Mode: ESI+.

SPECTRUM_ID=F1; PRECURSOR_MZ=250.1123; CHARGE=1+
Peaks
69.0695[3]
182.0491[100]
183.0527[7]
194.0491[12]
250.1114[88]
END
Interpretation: [M+H]+ of C11H15N5S; best candidate, uncertain: N-(3-methylbut-2-enyl)-2-methylsulfanyl-7H-purin-6-amine, CSc1nc(NCC=C(C)C)c2[nH]cnc2n1. RT = 405 s.
Chance of each structure for C11H15N5S [M+H]+: N-(3-methylbut-2-enyl)-2-methylsulfanyl-7H-purin-6-amine, CSc1nc(NCC=C(C)C)c2[nH]cnc2n1, p=0.62 | something else, p=0.38
Assigned peaks: 182.0491 = C6H8N5S+ | 194.0491 = C7H8N5S+ | 250.1114 = C11H16N5S+ (precursor)

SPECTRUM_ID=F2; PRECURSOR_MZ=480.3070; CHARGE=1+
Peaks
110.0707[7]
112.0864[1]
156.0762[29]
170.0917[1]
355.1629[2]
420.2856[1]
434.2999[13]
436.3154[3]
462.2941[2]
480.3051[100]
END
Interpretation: C25H42N3O6+; most likely C25H41N3O6 as [M+H]+. No structure assigned. RT = 421 s.
Assigned peaks: 110.0707 = C5H8N3+ | 156.0762 = C6H10N3O2+ | 434.2999 = C24H40N3O4+ | 436.3154 = C24H42N3O4+ | 462.2941 = C25H40N3O5+ | 480.3051 = C25H42N3O6+ (precursor)

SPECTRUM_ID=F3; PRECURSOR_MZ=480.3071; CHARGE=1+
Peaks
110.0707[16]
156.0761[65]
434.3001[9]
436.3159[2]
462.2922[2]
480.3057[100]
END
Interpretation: C25H42N3O6+; most likely C25H41N3O6 as [M+H]+. No structure assigned. RT = 407 s.
Assigned peaks: 110.0707 = C5H8N3+ | 156.0761 = C6H10N3O2+ | 434.3001 = C24H40N3O4+ | 480.3057 = C25H42N3O6+ (precursor)

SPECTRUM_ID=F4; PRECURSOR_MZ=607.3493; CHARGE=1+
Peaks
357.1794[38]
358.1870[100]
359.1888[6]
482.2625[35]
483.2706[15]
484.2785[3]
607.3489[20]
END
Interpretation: Ion formula probably C34H47N4O6+. RT = 432 s.
Chance of each structure for C34H46N4O6 [M+H]+: CCC1=C(C)C(Cc2[nH]c(C=C3N=C(CC4NC(=O)C(C)C4CC)C(C)=C3CCC(=O)O)c(CCC(=O)OC)c2C)NC1=O (in silico), p=0.14 | CCC1=C(C)C(Cc2[nH]c(C=C3N=C(CC4NC(=O)C(C)C4CC)C(C)=C3CCC(=O)OC)c(CCC(=O)O)c2C)NC1=O (in silico), p=0.03 | something else, p=0.83
Assigned peaks: 357.1794 = C20H25N2O4+ | 358.1870 = C20H26N2O4+• | 482.2625 = C27H36N3O5+ | 607.3489 = C34H47N4O6+ (precursor)

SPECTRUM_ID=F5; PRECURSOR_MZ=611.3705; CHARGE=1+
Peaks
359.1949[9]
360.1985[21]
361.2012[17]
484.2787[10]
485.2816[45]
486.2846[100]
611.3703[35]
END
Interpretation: Ion formula probably C35H56KO6+. This ion alone may not settle the call. Some main peaks are unassigned, so the spectrum may be mixed. RT = 437 s

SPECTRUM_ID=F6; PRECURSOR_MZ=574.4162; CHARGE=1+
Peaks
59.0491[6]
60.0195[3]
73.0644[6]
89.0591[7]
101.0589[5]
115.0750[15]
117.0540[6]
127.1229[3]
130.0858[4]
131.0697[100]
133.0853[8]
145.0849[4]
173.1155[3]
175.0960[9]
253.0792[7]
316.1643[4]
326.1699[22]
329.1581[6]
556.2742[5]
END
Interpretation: C27H60NO11+; most likely C27H56O11 as [M+NH4]+. No structure assigned. Likely class: Organooxygen compounds. RT = 391 s.
Chance of each structure for C27H56O11 [M+NH4]+: CCCCCCCOCCOCCOCCOCCOCCOCCOCCOCCOCCOCCO, p=0.18 | CCCCCCOCCOCCOCCOCCOCCOCCOCCOCCOCCOCCOC, p=0.04 | something else, p=0.78
Assigned peaks: 59.0491 = C3H7O+ | 73.0644 = C4H9O+ | 89.0591 = C4H9O2+ | 101.0589 = C5H9O2+ | 115.0750 = C6H11O2+ | 117.0540 = C5H9O3+ | 131.0697 = C6H11O3+ | 133.0853 = C6H13O3+ | 145.0849 = C7H13O3+ | 175.0960 = C8H15O4+

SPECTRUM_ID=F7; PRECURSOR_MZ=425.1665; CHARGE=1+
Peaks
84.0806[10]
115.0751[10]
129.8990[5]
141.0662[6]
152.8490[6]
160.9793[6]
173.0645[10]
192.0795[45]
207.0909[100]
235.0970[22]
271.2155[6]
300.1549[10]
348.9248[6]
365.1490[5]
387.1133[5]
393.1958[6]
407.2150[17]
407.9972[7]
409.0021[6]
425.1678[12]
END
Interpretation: Small ions: 115.0751 C6H11O2+, 84.0806 C5H10N+. No formula scored well. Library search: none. RT = 415 s

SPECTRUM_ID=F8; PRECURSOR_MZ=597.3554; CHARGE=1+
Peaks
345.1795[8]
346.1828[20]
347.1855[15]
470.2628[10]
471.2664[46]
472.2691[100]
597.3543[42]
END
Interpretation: C33H47N4O6+; most likely C33H46N4O6 as [M+H]+. No structure assigned. What was isolated is the M+2 isotope of that ion. RT = 396 s

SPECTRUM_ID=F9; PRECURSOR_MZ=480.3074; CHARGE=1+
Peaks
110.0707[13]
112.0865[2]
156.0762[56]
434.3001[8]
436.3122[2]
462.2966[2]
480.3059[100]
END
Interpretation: C25H42N3O6+; most likely C25H41N3O6 as [M+H]+. No structure assigned. RT = 406 s.
Assigned peaks: 110.0707 = C5H8N3+ | 156.0762 = C6H10N3O2+ | 434.3001 = C24H40N3O4+ | 480.3059 = C25H42N3O6+ (precursor)

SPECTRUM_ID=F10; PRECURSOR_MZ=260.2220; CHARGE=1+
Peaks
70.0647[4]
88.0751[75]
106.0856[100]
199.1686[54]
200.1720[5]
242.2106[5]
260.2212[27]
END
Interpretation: [M+H]+ of C14H29NO3, probably N,N-bis(2-hydroxyethyl)decanamide, CCCCCCCCCC(=O)N(CCO)CCO. RT = 438 s.
Chance of each structure for C14H29NO3 [M+H]+: N,N-bis(2-hydroxyethyl)decanamide, CCCCCCCCCC(=O)N(CCO)CCO, p=0.77 | something else, p=0.23
Assigned peaks: 70.0647 = C4H8N+ | 88.0751 = C4H10NO+ | 106.0856 = C4H12NO2+ | 199.1686 = C12H23O2+ | 242.2106 = C14H28NO2+ | 260.2212 = C14H30NO3+ (precursor)

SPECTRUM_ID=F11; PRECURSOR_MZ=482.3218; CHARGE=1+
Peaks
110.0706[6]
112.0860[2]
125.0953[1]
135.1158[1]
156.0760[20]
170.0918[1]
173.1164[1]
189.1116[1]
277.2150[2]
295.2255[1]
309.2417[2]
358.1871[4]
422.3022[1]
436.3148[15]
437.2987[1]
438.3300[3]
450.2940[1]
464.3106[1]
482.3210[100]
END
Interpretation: C25H44N3O6+; most likely C25H43N3O6 as [M+H]+. No structure assigned. RT = 442 s.
Assigned peaks: 110.0706 = C5H8N3+ | 112.0860 = C5H10N3+ | 156.0760 = C6H10N3O2+ | 170.0918 = C7H12N3O2+ | 277.2150 = C18H29O2+ | 295.2255 = C18H31O3+ | 309.2417 = C19H33O3+ | 436.3148 = C24H42N3O4+ | 437.2987 = C24H41N2O5+ | 438.3300 = C24H44N3O4+ | 464.3106 = C25H42N3O5+ | 482.3210 = C25H44N3O6+ (precursor)

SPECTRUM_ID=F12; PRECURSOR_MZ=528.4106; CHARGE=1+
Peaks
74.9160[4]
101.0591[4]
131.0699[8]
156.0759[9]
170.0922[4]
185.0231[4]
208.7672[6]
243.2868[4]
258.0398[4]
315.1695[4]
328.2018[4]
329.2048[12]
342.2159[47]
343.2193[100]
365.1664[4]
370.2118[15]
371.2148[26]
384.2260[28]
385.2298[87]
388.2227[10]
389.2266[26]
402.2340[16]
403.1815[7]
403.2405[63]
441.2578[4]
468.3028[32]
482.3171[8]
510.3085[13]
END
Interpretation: C26H58NO9+; most likely C26H54O9 as [M+NH4]+. No structure assigned. RT = 427 s

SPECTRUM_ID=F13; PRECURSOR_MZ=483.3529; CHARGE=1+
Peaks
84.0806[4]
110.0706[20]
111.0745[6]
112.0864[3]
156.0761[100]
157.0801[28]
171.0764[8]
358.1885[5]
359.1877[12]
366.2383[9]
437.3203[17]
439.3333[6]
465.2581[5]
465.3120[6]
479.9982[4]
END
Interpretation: Ion formula probably C24H51O9+. This scan alone may not settle the call. RT = 426 s

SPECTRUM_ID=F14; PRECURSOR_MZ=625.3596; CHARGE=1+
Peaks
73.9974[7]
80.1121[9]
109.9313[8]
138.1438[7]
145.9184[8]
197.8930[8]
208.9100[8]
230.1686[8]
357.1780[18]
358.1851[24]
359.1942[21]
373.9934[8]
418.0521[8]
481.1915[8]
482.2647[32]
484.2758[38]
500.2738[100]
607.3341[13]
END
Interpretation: C34H49N4O7+; most likely C34H48N4O7 as [M+H]+. No structure assigned. This scan alone may not settle the call. RT = 400 s.
Assigned peaks: 358.1851 = C17H28NO7+ | 359.1942 = C20H27N2O4+ | 482.2647 = C29H38O6+• | 500.2738 = C27H38N3O6+

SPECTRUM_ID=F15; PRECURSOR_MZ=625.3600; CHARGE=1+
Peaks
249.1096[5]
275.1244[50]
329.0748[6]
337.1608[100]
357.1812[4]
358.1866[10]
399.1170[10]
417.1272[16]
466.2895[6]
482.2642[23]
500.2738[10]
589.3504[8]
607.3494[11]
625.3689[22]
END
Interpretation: C34H49N4O7+; most likely C34H48N4O7 as [M+H]+. No structure assigned. Likely class: Tetrapyrroles and derivatives. This scan alone may not settle the call. RT = 414 s.
Assigned peaks: 275.1244 = C14H17N3O3+• | 329.0748 = C16H13N2O6+ | 337.1608 = C16H23N3O5+• | 399.1170 = C20H19N2O7+ | 466.2895 = C24H40N3O6+ | 482.2642 = C29H38O6+• | 500.2738 = C27H38N3O6+

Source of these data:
Source given for the study: environmental samples
Instrument: LTQ Orbitrap Elite
Preparation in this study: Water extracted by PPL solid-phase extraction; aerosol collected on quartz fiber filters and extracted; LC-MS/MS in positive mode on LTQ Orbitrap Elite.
Setting: river water (Tijuana River)
Site: Tijuana River
Extract: PPL solid-phase extraction
Method: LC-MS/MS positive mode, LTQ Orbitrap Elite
Material: seawater or river water
Latitude and longitude as deposited: 32.55 N, 117.08 W
Study: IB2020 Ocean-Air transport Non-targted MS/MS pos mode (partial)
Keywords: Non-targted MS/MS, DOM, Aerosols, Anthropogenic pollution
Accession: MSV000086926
